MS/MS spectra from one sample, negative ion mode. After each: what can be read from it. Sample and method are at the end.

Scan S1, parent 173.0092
- dominant, above 50% of base peak: 85.0295 [C4H5O2- (C2O4 lost)]
- intermediate, 10-50%: 111.0088 [C5H3O3- (CH2O3 lost)] 129.0194 [C5H5O4- (CO2 lost)]
- minor, below 10%: 57.0346 173.0093 [C6H5O6- (precursor)]
Annotation: Likely Aconitic acid, O=C(O)C=C(CC(=O)O)C(=O)O (C6H6O6, [M-H]-).
Structure candidates for C6H6O6 [M-H]-, most likely first: Aconitic acid, O=C(O)C=C(CC(=O)O)C(=O)O (88%); something else (12%)

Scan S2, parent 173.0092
- dominant, above 50% of base peak: 85.0296 [C4H5O2- (C2O4 lost)]
- intermediate, 10-50%: 111.0089 [C5H3O3- (CH2O3 lost)] 129.0195 [C5H5O4- (CO2 lost)]
- minor, below 10%: 67.0190 173.0089 [C6H5O6- (precursor)]
Annotation: Likely Aconitic acid, O=C(O)C=C(CC(=O)O)C(=O)O (C6H6O6, [M-H]-). Class: Carboxylic acids and derivatives.
Structure candidates for C6H6O6 [M-H]-, most likely first: Aconitic acid, O=C(O)C=C(CC(=O)O)C(=O)O (88%); something else (12%)

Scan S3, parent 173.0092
- dominant, above 50% of base peak: 85.0296 [C4H5O2- (C2O4 lost)]
- intermediate, 10-50%: 111.0089 [C5H3O3- (CH2O3 lost)] 129.0195 [C5H5O4- (CO2 lost)]
- minor, below 10%: 67.0188 173.0092 [C6H5O6- (precursor)]
Annotation: Likely Aconitic acid, O=C(O)C=C(CC(=O)O)C(=O)O (C6H6O6, [M-H]-). Class: Carboxylic acids and derivatives.
Structure candidates for C6H6O6 [M-H]-, most likely first: Aconitic acid, O=C(O)C=C(CC(=O)O)C(=O)O (88%); something else (12%)

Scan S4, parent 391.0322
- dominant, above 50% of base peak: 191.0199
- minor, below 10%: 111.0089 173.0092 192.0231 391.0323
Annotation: Small ions: 111.0089 C5H3O3-. Ranked ion formulas (unconfirmed): C15H11ClF3N2O5- (score 0.09, explains 100%).

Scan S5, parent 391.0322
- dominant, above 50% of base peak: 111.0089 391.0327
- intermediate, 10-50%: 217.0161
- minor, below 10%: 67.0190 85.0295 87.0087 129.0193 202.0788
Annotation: Small ions: 111.0089 C5H3O3-, 85.0295 C4H5O2-.

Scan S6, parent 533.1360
- dominant, above 50% of base peak: 191.0197 [C6H7O7-]
- intermediate, 10-50%: 111.0088 [C5H3O3-] 202.0788
- minor, below 10%: 87.0088 [C3H3O3-]
Annotation: C18H29O18-; most likely C18H30O18 as [M-H]-. No structure assigned. A better scan would help confirm this.

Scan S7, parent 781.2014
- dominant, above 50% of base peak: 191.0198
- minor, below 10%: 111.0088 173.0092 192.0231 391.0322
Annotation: Small ions: 173.0092 C6H5O6-, 111.0088 C5H3O3-.

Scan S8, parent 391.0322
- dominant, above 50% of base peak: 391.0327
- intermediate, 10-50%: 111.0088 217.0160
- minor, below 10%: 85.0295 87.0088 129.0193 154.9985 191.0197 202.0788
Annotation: Small ions: 111.0088 C5H3O3-.
